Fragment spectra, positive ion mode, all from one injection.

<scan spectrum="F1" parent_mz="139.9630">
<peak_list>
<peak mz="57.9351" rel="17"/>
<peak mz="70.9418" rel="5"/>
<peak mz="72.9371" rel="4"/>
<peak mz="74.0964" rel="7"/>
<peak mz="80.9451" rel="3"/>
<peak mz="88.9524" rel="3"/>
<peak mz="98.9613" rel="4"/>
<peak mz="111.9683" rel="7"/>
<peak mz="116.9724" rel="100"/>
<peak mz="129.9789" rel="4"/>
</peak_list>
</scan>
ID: Reads as inorganic or metal-containing ion. Retention 18.3 min.

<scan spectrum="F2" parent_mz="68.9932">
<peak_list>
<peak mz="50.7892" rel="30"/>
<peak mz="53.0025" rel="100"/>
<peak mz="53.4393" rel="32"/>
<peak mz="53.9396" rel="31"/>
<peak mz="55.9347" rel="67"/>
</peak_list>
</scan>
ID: Reads as inorganic or metal-containing ion. A better scan would help confirm this. Retention 18.4 min.

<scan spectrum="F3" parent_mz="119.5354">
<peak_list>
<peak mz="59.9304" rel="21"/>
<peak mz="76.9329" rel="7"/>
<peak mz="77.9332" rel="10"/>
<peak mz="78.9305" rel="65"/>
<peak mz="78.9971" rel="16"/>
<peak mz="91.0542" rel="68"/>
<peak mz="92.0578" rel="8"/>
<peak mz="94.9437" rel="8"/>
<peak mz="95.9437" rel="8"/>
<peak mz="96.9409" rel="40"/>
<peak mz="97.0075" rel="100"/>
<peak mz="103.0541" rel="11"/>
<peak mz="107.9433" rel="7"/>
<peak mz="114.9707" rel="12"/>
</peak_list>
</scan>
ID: Not annotated. Retention 18.4 min.

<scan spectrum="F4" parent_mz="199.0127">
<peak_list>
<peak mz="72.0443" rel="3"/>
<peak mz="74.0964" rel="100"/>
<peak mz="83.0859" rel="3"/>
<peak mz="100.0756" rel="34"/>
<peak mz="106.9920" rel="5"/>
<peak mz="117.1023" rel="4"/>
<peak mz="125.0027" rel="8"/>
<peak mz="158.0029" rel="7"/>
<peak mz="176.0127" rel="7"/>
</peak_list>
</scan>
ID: No confident match or formula. Retention 18.4 min.

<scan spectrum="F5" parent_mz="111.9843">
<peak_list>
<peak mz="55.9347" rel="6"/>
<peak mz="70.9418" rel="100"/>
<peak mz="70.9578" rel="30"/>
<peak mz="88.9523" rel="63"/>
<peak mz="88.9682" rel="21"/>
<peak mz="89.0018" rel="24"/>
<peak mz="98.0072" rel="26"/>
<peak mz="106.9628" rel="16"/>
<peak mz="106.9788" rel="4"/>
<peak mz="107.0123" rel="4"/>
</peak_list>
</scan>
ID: Reads as inorganic or metal-containing ion. Retention 18.4 min.

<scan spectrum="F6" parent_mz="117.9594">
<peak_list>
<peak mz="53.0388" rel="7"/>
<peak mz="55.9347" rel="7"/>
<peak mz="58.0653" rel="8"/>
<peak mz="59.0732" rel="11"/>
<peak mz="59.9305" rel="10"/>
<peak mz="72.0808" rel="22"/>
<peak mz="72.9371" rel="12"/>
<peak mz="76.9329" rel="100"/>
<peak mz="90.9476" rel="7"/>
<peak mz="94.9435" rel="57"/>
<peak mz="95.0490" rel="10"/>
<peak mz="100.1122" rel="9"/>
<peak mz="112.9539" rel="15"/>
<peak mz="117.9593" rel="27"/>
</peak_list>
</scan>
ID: Reads as inorganic or metal-containing ion. Retention 18.4 min.

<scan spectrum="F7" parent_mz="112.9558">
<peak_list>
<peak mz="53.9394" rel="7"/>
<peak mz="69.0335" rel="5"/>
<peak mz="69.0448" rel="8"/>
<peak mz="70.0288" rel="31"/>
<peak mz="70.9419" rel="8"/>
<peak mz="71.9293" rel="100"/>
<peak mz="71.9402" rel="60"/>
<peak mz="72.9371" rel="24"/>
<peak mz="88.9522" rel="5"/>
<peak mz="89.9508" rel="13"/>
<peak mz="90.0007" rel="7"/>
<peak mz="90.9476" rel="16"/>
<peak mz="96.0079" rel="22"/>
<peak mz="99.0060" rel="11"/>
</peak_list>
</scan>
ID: Reads as inorganic or metal-containing ion. Retention 18.4 min.

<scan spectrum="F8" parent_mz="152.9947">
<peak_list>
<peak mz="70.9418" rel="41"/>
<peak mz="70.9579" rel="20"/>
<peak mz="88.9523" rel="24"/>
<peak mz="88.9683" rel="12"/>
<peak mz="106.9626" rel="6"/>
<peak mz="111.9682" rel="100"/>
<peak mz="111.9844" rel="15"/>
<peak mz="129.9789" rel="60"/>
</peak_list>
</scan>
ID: Reads as inorganic or metal-containing ion. Retention 18.4 min.

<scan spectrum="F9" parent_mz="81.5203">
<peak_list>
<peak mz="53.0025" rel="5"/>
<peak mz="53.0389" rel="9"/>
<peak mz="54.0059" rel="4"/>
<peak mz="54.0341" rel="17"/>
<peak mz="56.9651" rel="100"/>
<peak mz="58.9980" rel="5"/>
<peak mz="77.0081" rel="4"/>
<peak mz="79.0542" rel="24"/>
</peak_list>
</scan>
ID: Unassigned. Retention 18.4 min.

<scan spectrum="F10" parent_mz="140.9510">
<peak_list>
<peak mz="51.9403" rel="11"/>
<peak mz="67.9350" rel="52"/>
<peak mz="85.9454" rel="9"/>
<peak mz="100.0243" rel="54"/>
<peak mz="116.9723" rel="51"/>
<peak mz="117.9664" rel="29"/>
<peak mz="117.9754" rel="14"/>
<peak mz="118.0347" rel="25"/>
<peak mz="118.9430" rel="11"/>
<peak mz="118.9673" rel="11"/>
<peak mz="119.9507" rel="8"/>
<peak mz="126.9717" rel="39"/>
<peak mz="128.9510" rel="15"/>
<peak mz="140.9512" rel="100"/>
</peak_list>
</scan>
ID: Reads as inorganic or metal-containing ion. Retention 18.4 min.

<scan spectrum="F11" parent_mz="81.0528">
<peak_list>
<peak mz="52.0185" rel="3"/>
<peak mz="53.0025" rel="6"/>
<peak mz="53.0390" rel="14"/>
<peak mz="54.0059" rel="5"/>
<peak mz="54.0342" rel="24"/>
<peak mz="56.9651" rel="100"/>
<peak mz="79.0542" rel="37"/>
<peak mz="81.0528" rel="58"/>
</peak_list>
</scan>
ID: Unassigned. Retention 18.4 min.

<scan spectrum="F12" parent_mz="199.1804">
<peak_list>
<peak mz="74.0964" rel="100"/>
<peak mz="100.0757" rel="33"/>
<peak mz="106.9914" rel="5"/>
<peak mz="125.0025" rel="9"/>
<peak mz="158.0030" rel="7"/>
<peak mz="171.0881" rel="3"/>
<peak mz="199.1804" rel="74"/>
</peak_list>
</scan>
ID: Tentatively 3-cyclohexyl-1,1-diethylurea, CCN(CC)C(=O)NC1CCCCC1 (C11H22N2O, [M+H]+). Class: Organic carbonic acids and derivatives. Retention 18.4 min.
Possible structures for C11H22N2O [M+H]+ (probability): 3-cyclohexyl-1,1-diethylurea, CCN(CC)C(=O)NC1CCCCC1 0.51; something else 0.49
Peaks: 74.0964 = C4H12N+; 100.0757 = C5H10NO+ loss of C6H13N; 199.1804 = precursor

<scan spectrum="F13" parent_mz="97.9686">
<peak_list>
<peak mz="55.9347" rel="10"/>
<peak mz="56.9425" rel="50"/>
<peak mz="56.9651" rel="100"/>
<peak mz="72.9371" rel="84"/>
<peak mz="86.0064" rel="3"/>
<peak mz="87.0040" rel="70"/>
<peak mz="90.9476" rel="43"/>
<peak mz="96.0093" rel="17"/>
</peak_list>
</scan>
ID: Reads as inorganic or metal-containing ion. Retention 18.5 min.

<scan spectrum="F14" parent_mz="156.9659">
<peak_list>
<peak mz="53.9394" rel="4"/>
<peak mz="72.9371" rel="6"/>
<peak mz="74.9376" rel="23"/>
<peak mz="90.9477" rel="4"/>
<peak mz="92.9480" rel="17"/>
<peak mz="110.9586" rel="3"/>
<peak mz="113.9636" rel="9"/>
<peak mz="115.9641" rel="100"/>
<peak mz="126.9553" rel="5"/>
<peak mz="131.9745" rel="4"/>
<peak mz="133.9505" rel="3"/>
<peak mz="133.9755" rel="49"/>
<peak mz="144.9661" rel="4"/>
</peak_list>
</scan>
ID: Reads as inorganic or metal-containing ion. Retention 18.5 min.

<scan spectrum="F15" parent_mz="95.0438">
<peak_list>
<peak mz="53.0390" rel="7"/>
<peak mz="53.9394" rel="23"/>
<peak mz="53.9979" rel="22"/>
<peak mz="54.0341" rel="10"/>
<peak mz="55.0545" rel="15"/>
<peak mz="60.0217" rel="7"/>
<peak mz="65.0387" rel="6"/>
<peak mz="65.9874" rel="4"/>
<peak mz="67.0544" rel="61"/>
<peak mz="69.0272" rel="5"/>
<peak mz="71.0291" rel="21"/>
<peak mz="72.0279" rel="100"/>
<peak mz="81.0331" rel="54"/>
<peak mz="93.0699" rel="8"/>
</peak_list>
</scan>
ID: Unassigned. Retention 18.5 min.

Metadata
Source: Homo sapiens
This injection: extract: wet; material: stool; method: LC-MS/MS positive, data-dependent MS2 setting IE1; treatment: vegan diet
Study: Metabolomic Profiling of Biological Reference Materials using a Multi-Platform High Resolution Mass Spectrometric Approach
